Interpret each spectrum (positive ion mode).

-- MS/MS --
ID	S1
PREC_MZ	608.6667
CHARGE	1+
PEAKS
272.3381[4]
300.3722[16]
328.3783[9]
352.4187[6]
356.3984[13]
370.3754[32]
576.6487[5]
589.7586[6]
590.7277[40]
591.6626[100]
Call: Ion formula probably C41H86NO+. Eluted at 4223 s.

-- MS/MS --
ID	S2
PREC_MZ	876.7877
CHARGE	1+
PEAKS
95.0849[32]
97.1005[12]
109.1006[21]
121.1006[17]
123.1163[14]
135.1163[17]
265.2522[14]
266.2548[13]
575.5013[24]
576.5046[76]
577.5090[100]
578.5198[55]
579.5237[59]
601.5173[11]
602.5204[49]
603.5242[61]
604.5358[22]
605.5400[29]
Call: Low-mass fragments fit 135.1163 C10H15+, 123.1163 C9H15+, 121.1006 C9H13+, 109.1006 C8H13+, 97.1005 C7H13+, 95.0849 C7H11+. No confident formula. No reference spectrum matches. Eluted at 4289 s.

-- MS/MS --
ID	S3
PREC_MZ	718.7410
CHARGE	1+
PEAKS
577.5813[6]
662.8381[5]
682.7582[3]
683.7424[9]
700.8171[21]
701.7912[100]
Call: Ion formula probably C48H96NO2+. A better scan would help confirm this. Much of the strong signal is not assigned to this ion. Eluted at 4202 s.

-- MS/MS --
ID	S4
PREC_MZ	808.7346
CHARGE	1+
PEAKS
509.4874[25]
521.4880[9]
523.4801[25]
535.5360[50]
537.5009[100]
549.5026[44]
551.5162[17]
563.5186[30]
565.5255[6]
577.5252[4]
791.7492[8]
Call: Ion formula probably C50H98NO6+. Eluted at 4261 s.

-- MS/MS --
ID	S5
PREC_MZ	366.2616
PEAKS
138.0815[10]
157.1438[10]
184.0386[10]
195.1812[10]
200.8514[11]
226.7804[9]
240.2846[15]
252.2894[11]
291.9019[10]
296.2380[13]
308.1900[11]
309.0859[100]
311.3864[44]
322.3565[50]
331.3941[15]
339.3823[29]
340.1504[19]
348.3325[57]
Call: Ion formula probably C21H36NO4+. A better scan would help confirm this. Much of the strong signal is not assigned to this ion. Eluted at 4271 s.

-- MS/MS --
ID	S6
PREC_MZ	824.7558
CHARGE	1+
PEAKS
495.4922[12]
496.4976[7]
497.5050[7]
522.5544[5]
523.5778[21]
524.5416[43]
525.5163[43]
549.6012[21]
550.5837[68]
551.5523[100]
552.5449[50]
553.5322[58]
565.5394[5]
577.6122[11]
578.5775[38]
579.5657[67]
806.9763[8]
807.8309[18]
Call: Ion formula probably C51H100NO6+. The selected precursor is its M+2 isotope peak. Eluted at 4287 s.

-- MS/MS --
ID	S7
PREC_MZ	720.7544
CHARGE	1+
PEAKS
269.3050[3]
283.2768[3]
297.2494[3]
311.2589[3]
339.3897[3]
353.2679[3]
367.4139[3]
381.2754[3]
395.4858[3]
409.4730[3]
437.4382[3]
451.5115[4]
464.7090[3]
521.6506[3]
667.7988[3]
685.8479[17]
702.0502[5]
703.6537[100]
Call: Ion formula probably C48H98NO2+. A better scan would help confirm this. Much of the strong signal is not assigned to this ion. Eluted at 4241 s.

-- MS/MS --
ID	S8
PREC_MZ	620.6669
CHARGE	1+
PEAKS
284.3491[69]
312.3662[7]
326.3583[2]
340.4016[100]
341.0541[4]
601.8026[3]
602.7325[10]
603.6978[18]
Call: Ion formula probably C42H86NO+. A better scan would help confirm this. Eluted at 4218 s.

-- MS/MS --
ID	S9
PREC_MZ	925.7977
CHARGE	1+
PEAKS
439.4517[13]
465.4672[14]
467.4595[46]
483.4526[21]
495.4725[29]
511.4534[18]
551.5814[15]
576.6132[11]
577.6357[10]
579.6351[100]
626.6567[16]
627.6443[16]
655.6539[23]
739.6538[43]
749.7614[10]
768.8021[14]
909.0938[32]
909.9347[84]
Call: Ion formula probably C59H106NO6+. The selected precursor is its M+1 isotope peak. Eluted at 4268 s.

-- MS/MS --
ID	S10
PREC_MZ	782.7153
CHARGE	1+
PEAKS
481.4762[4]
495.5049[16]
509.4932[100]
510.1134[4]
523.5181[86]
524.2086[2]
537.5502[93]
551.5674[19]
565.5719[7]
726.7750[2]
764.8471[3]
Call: Ion formula probably C48H96NO6+. A better scan would help confirm this. Eluted at 4250 s.

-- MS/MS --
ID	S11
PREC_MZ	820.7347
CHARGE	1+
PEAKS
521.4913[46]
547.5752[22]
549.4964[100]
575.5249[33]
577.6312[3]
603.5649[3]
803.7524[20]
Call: The ion is C51H98NO6+. A better scan would help confirm this. Eluted at 4232 s.

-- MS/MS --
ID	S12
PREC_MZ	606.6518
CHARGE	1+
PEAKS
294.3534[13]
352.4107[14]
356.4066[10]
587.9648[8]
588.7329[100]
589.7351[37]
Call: Likely inorganic or metal-containing ion. Estimated probability 0.65. Eluted at 4262 s.

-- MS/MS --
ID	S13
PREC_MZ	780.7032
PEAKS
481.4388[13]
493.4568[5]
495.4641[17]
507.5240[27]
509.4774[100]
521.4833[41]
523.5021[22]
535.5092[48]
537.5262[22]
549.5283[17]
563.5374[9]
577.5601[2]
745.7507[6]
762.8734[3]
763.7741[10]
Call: Ion formula probably C48H94NO6+. Eluted at 4204 s.

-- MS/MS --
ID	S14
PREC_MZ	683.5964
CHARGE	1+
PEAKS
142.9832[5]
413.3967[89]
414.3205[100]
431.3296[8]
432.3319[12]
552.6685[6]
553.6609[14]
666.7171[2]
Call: Ion formula probably C42H83O4S+. A better scan would help confirm this. Much of the strong signal is not assigned to this ion. Eluted at 4225 s.

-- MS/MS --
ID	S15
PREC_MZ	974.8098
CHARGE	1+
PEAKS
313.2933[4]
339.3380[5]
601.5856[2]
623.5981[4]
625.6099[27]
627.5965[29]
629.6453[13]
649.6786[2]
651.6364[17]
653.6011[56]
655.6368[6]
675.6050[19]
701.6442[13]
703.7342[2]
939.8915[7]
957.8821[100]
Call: Ion formula probably C63H108NO6+. Eluted at 4266 s.

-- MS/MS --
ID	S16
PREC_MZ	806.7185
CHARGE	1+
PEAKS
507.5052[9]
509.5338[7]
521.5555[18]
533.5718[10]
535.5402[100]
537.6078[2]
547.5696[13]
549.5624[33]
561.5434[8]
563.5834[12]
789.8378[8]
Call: C50H96NO6+; most likely C50H92O6 as [M+NH4]+. No structure assigned. A better scan would help confirm this. Estimated probability 0.93. Eluted at 4221 s.
Assigned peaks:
535.5402 = C36H71O2+

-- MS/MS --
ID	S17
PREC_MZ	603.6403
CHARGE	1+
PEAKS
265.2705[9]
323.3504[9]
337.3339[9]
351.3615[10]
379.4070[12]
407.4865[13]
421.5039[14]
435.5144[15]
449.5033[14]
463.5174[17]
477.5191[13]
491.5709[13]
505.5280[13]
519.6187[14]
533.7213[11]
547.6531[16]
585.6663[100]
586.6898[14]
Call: Ion formula probably C42H83O+. A better scan would help confirm this. Much of the strong signal is not assigned to this ion. Eluted at 4210 s.

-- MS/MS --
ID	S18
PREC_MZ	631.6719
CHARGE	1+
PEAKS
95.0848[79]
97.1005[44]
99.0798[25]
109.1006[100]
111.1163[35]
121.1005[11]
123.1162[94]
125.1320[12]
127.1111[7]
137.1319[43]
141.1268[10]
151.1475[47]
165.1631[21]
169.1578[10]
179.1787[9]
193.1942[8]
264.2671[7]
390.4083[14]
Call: Ion formula probably C44H87O+. Estimated probability 0.59. Eluted at 4269 s.
Assigned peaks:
95.0848 = C7H11+
97.1005 = C7H13+
99.0798 = C6H11O+
109.1006 = C8H13+
111.1163 = C8H15+
121.1005 = C9H13+
123.1162 = C9H15+
125.1320 = C9H17+
127.1111 = C8H15O+
137.1319 = C10H17+
141.1268 = C9H17O+
151.1475 = C11H19+
165.1631 = C12H21+
169.1578 = C11H21O+
179.1787 = C13H23+
193.1942 = C14H25+

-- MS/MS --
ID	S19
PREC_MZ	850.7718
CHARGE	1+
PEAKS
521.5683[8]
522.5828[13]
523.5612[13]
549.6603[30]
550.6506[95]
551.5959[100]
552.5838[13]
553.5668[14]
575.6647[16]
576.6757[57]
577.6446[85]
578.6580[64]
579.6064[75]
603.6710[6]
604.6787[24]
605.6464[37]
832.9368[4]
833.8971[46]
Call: Ion formula probably C53H102NO6+. The selected precursor is its M+2 isotope peak. Eluted at 4284 s.

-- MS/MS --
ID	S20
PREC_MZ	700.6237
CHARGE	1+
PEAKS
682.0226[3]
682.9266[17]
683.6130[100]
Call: Ion formula probably C42H86NO4S+. A better scan would help confirm this. Much of the strong signal is not assigned to this ion. Eluted at 4217 s.

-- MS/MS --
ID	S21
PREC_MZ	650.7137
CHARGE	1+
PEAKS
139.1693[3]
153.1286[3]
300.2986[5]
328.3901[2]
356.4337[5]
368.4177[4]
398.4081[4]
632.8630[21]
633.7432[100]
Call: Ion formula probably C44H92NO+. A better scan would help confirm this. Eluted at 4261 s.

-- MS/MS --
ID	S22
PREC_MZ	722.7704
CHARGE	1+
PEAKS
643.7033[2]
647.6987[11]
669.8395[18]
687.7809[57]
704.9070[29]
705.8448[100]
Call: Ion formula probably C48H100NO2+. A better scan would help confirm this. Much of the strong signal is not assigned to this ion. Eluted at 4234 s.

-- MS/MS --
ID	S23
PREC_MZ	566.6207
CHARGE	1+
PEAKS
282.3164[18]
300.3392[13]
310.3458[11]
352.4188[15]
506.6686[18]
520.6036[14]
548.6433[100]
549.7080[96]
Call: Ion formula probably C38H80NO+. A better scan would help confirm this. Eluted at 4242 s.

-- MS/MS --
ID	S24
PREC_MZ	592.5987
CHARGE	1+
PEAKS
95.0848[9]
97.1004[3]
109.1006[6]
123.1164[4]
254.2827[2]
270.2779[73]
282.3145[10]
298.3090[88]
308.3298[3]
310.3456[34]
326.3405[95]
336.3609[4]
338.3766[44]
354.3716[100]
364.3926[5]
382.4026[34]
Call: Ion formula probably C39H78NO2+. Estimated probability 0.90. Eluted at 4243 s.
Assigned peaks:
95.0848 = C7H11+
109.1006 = C8H13+
270.2779 = C17H36NO+
282.3145 = C19H40N+
298.3090 = C19H40NO+
310.3456 = C21H44N+
326.3405 = C21H44NO+
336.3609 = C23H46N+
338.3766 = C23H48N+
354.3716 = C23H48NO+
364.3926 = C25H50N+
382.4026 = C25H52NO+

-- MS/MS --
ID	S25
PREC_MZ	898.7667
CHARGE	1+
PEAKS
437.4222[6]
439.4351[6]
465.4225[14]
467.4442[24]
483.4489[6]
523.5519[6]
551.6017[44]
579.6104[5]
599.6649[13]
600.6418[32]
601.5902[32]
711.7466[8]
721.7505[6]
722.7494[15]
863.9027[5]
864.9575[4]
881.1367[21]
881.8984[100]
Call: Ion formula probably C57H102NO6+. The selected precursor is its M+2 isotope peak. Eluted at 4206 s.

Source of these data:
Sample origin: Homo sapiens
MS platform: LTQ Orbitrap Velos
Treatment: mock infection
Extract: MPLEx chloroform phase (lipids)
Time: 12 h
Material: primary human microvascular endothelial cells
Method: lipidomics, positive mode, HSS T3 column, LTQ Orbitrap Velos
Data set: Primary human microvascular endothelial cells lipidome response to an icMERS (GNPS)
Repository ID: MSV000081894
